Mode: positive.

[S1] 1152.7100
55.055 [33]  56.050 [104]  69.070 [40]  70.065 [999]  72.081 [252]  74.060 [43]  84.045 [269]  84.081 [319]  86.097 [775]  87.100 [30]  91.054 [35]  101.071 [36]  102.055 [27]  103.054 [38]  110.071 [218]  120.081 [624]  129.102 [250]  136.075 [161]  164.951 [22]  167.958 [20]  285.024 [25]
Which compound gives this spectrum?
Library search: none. Formula: undetermined. By mass alone: 129.102 C6H13N2O+, 120.081 C8H10N+, 110.071 C5H8N3+, 86.097 C5H12N+, 84.081 C5H10N+, 84.045 C4H6NO+, 72.081 C4H10N+, 70.065 C4H8N+, 56.050 C3H6N+. Commonly read as 120.081 (phenylalanine immonium), 110.071 (histidine immonium), 86.097 (leucine or isoleucine immonium), though other structures fit. RT = 4.6 min

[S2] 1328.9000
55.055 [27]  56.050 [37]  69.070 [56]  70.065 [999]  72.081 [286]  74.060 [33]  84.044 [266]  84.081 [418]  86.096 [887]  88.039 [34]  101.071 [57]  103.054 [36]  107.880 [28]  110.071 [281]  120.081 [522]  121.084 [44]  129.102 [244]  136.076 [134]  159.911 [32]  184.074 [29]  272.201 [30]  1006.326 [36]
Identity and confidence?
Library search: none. Formula: undetermined. By mass alone: 136.076 C8H10NO+, 129.102 C6H13N2O+, 120.081 C8H10N+, 110.071 C5H8N3+, 101.071 C4H9N2O+, 86.096 C5H12N+, 84.081 C5H10N+, 84.044 C4H6NO+, 72.081 C4H10N+, 70.065 C4H8N+, 69.070 C5H9+. Commonly read as 120.081 (phenylalanine immonium), 110.071 (histidine immonium), 84.081 (lysine or pipecolate immonium), though other structures fit. RT = 4.8 min

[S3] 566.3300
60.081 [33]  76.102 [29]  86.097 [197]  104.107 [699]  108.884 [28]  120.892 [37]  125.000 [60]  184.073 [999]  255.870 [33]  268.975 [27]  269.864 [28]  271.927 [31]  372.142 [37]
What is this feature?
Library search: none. Ranked ion formulas (unconfirmed): C28H49NNaO9+ (70% of fragment height). By mass alone: 104.107 C5H14NO+, 86.097 C5H12N+. Commonly read as 104.107 (choline), though other structures fit. RT = 5.1 min

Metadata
Organism or sample type: Mus musculus
MS platform: Q Exactive
Preparation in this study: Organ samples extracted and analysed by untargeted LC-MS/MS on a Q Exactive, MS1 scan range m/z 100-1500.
Sex: female
Material: lung
Data set: ABX 3D Mouse Plates 22-28
Repository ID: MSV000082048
